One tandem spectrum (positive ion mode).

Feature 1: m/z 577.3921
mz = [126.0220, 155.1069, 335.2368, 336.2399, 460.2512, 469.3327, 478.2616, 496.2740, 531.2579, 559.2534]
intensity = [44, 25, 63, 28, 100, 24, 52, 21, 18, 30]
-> Small ions: 155.1069 C9H15O2+. It comes off at 615 s.

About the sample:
Organism or sample type: Homo sapiens
Sample: material: meconium; method: LC-MS/MS positive, data-dependent MS2 setting IE2
Dataset: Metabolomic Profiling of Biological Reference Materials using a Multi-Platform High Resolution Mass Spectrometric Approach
Tags: Metabolomics, Biofluid
MassIVE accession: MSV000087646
